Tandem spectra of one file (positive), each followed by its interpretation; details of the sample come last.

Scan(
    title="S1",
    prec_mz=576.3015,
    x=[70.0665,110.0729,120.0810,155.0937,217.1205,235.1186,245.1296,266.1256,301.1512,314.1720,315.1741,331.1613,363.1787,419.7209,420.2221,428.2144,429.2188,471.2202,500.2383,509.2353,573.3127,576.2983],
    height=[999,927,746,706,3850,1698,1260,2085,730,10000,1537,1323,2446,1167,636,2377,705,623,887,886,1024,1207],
    annotation=["","","C8H10N+","C6H11N4O+","C10H13N6+","C10H19O6+","C14H17N2O2+","","","C14H24N3O5+","","C12H27O10+","C15H27N2O8+","","C15H30N7O7+ (C8H12O3 lost)","","","C19H31N6O8+ (C4H11NO2 lost)","C21H34N5O9+ (C2H8N2O lost)","","","C23H42N7O10+ precursor"]
)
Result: Ion formula probably C23H42N7O10+. The call may need more than this one scan. Retention time: 153 s.

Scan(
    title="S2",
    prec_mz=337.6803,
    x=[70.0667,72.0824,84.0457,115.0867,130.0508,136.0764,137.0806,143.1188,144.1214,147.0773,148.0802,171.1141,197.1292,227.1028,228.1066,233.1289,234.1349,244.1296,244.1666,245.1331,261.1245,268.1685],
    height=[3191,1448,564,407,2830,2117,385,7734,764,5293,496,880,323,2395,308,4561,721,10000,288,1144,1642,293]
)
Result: By mass alone: 136.0764 C8H10NO+, 130.0508 C5H8NO3+. Possible markers: 136.0764 (tyrosine immonium). Retention time: 158 s.

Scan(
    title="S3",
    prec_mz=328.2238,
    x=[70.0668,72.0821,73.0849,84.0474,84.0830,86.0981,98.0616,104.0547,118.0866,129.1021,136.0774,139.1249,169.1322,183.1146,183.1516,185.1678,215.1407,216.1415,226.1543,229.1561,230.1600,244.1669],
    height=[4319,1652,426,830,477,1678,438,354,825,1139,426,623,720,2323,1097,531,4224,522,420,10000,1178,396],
    annotation=["","C4H10N+","","","","","","","C5H12NO2+","C6H13N2O+ (C10H17NO3 lost)","C8H10NO+ (C8H20N2O3 lost)","","","C9H15N2O2+ (C7H15NO2 lost)","","","C10H19N2O3+ (C6H11NO lost)","","","C11H21N2O3+ (C5H9NO lost)","",""]
)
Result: Ion C16H30N3O4+, likely [M+H]+ of C16H29N3O4; structure open. A better scan would help confirm this. Retention time: 160 s.
Candidates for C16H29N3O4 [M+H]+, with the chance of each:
  Diprotin B, CC(C)CC(NC(=O)C1CCCN1C(=O)C(N)C(C)C)C(=O)O (0.16)
  CCC(C)C(NC(=O)C1CCCN1C(=O)C(N)C(C)C)C(=O)O (0.11)
  other (0.73)

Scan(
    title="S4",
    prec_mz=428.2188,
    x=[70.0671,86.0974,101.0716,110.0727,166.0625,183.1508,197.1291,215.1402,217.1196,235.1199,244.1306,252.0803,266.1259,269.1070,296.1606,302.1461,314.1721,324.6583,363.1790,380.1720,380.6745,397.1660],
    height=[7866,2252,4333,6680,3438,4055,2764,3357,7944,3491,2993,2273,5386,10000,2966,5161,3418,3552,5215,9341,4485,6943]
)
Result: By mass alone: 101.0716 C4H9N2O+, 86.0974 C5H12N+. Possible markers: 86.0974 (leucine or isoleucine immonium). Retention time: 151 s.

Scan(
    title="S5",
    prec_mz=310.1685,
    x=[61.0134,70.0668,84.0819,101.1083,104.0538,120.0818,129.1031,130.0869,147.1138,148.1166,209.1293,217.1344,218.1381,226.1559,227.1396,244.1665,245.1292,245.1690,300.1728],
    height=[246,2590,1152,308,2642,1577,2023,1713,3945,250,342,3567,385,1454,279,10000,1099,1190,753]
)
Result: By mass alone: 130.0869 C6H12NO2+, 129.1031 C6H13N2O+, 120.0818 C8H10N+, 84.0819 C5H10N+. Possible markers: 120.0818 (phenylalanine immonium). Retention time: 161 s.

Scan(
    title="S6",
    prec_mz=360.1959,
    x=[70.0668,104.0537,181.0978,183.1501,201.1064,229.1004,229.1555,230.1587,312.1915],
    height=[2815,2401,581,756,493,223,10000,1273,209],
    annotation=["","C4H10NS+","C9H13N2O2+ (C7H17NO2S lost)","C10H19N2O+ (C6H11NO3S lost)","C9H17N2OS+ (C7H13NO3 lost)","","C11H21N2O3+ (C5H9NOS lost)","",""]
)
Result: Ion C16H30N3O4S+, likely [M+H]+ of C16H29N3O4S; structure open. Retention time: 164 s.
Candidates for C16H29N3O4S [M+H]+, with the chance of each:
  Met-Pro-Leu, CSCCC(N)C(=O)N1CCCC1C(=O)NC(CC(C)C)C(=O)O (0.20)
  Met-Pro-Ile, CCC(C)C(NC(=O)C1CCCN1C(=O)C(N)CCSC)C(=O)O (0.17)
  other (0.63)

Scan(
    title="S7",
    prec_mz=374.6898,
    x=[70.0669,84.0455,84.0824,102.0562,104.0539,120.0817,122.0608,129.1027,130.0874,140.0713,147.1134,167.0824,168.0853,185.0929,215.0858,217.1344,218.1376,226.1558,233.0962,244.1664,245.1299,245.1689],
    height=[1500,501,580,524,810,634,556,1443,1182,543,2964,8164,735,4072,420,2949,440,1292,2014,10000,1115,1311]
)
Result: By mass alone: 167.0824 C8H11N2O2+, 147.1134 C6H15N2O2+, 140.0713 C7H10NO2+, 130.0874 C6H12NO2+, 122.0608 C7H8NO+, 120.0817 C8H10N+, 102.0562 C4H8NO2+, 84.0455 C4H6NO+. Retention time: 165 s.

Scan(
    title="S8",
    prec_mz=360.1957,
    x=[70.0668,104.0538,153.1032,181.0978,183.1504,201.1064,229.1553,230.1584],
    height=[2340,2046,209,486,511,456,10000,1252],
    annotation=["","C4H10NS+","","C9H13N2O2+ (C7H17NO2S lost)","C10H19N2O+ (C6H11NO3S lost)","C9H17N2OS+ (C7H13NO3 lost)","C11H21N2O3+ (C5H9NOS lost)",""]
)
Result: Ion C16H30N3O4S+, likely [M+H]+ of C16H29N3O4S; structure open. Retention time: 165 s.
Candidates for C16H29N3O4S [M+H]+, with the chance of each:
  Met-Pro-Leu, CSCCC(N)C(=O)N1CCCC1C(=O)NC(CC(C)C)C(=O)O (0.20)
  Met-Pro-Ile, CCC(C)C(NC(=O)C1CCCN1C(=O)C(N)CCSC)C(=O)O (0.17)
  other (0.63)

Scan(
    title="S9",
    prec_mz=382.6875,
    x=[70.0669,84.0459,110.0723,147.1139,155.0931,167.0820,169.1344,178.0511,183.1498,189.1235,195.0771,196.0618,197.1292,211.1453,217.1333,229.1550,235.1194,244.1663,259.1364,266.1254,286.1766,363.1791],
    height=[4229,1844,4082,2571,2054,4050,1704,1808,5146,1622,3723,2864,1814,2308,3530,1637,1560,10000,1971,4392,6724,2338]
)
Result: By mass alone: 169.1344 C9H17N2O+, 155.0931 C6H11N4O+, 147.1139 C6H15N2O2+. Retention time: 149 s.

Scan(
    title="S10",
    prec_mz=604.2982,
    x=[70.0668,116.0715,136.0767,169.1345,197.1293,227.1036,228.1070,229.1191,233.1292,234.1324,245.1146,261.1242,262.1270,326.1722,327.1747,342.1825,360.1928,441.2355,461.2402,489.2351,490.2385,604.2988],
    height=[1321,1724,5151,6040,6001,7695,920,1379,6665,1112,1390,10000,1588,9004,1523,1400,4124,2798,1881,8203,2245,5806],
    annotation=["","C5H10NO2+","C8H10NO+","C9H17N2O+","C10H17N2O2+","C10H15N2O4+","","C10H17N2O4+","C13H17N2O2+","","C10H17N2O5+","C14H17N2O3+","","C15H24N3O5+","","C19H24N3O3+","C19H26N3O4+","C20H33N4O7+ (C9H9NO2 lost)","C23H33N4O6+ (C6H9NO3 lost)","C24H33N4O7+ (C5H9NO2 lost)","","C29H42N5O9+ precursor"]
)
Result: Likely beta-casochemotide-1, CC(C)C(NC(=O)C1CCCN1C(=O)C(N)Cc1ccc(O)cc1)C(=O)NC(CCC(=O)O)C(=O)N1CCCC1C(=O)O or a close isomer (C29H41N5O9, [M+H]+). Class: Polypeptides. Retention time: 161 s.
Candidates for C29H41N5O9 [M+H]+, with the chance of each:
  beta-casochemotide-1, CC(C)C(NC(=O)C1CCCN1C(=O)C(N)Cc1ccc(O)cc1)C(=O)NC(CCC(=O)O)C(=O)N1CCCC1C(=O)O (0.74)
  other (0.26)

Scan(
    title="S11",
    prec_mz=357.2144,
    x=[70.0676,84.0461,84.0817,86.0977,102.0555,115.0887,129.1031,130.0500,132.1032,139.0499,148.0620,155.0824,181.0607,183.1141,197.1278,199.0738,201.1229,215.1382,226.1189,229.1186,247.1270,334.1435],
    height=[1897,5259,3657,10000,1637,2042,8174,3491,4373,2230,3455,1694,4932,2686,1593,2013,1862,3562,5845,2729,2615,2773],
    annotation=["","","C5H10N+","C5H12N+","C4H8NO2+","","C6H13N2O+","C5H8NO3+","C6H14NO2+","","C5H10NO4+","C7H11N2O2+","","C9H15N2O2+ (C7H14N2O3 lost)","","","","","C10H16N3O3+ (C6H13NO2 lost)","C10H17N2O4+ (C6H12N2O lost)","",""]
)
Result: Ion formula probably C16H29N4O5+. Retention time: 155 s.
Candidates, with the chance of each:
  Lys-Asp-Ile, CCC(C)C(NC(=O)C(CC(=O)O)NC(=O)C(N)CCCCN)C(=O)O as [M+H-H2O]+ (0.07)
  CCC(C)C(NC(=O)C(N)CCC(=O)O)C(=O)N1CCCC1C(N)=O as [M+H]+ (in silico) (0.04)
  CCC(C)C(NC(=O)CCC(N)C(=O)O)C(=O)N1CCCC1C(N)=O as [M+H]+ (in silico) (0.03)
  other (0.86)

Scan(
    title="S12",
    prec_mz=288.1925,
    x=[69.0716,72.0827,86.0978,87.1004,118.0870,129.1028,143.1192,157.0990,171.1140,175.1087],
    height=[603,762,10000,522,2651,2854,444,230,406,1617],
    annotation=["","","C5H12N+","","C5H12NO2+ (C8H14N2O2 lost)","C6H13N2O+ (C7H13NO3 lost)","C7H15N2O+ (C6H11NO3 lost)","","C8H15N2O2+ (C5H11NO2 lost)","C7H15N2O3+ (C6H11NO lost)"]
)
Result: Ion C13H26N3O4+, likely [M+H]+ of C13H25N3O4; structure open. A better scan would help confirm this. Retention time: 149 s.
Candidates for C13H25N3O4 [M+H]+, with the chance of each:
  Ile-Gly-Val, CCC(C)C(N)C(=O)NCC(=O)NC(C(=O)O)C(C)C (0.13)
  other (0.87)

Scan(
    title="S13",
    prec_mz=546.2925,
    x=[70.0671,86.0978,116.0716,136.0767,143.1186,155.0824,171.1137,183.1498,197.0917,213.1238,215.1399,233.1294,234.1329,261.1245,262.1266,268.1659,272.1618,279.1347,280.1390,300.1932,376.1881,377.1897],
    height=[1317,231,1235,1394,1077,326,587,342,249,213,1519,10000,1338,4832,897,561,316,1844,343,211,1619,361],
    annotation=["","","C5H10NO2+","C8H10NO+","C7H15N2O+","","C8H15N2O2+","","","","C10H19N2O3+","C13H17N2O2+","","C14H17N2O3+","","C13H22N3O3+","","C14H19N2O4+","","","C19H26N3O5+ (C8H14N2O2 lost)",""]
)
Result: [M+H]+ of C27H39N5O7; a weak lead is CC(N)C(=O)NC(C(=O)N1CCCC1C(=O)NC(Cc1ccc(O)cc1)C(=O)N1CCCC1C(=O)O)C(C)C or something close to it. Class: Polypeptides. Retention time: 166 s.
Candidates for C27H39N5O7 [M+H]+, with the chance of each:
  CC(N)C(=O)NC(C(=O)N1CCCC1C(=O)NC(Cc1ccc(O)cc1)C(=O)N1CCCC1C(=O)O)C(C)C (0.62)
  other (0.38)

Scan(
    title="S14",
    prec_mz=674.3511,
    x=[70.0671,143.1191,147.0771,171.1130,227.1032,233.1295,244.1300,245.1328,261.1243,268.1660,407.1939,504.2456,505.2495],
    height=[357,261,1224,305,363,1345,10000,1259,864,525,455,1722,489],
    annotation=["","","C5H11N2O3+","","","C13H17N2O2+","C10H18N3O4+","","C14H17N2O3+","","C19H27N4O6+","C19H34N7O9+ (C13H14 lost)",""]
)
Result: [M+H]+ of C32H47N7O9; a weak lead is CC(N)C(=O)NC(C(=O)N1CCCC1C(=O)NC(Cc1ccc(O)cc1)C(=O)N1CCCC1C(=O)NC(CCC(N)=O)C(=O)O)C(C)C or something close to it. Retention time: 157 s.
Candidates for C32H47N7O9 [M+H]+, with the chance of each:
  CC(N)C(=O)NC(C(=O)N1CCCC1C(=O)NC(Cc1ccc(O)cc1)C(=O)N1CCCC1C(=O)NC(CCC(N)=O)C(=O)O)C(C)C (0.51)
  other (0.49)

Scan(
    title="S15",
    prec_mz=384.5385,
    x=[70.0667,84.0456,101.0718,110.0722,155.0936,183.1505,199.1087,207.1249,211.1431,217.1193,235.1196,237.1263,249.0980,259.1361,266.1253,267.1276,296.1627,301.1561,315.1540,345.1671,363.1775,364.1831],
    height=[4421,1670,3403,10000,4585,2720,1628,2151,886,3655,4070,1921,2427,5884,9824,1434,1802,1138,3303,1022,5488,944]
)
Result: By mass alone: 155.0936 C6H11N4O+, 101.0718 C4H9N2O+, 84.0456 C4H6NO+. Possible markers: 84.0456 (glutamate or glutamine fragment). Retention time: 154 s.

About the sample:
Species: Escherichia coli
MS platform: impact HD
This injection: strain: BL21; extract: methanol-water (4:1)
Study: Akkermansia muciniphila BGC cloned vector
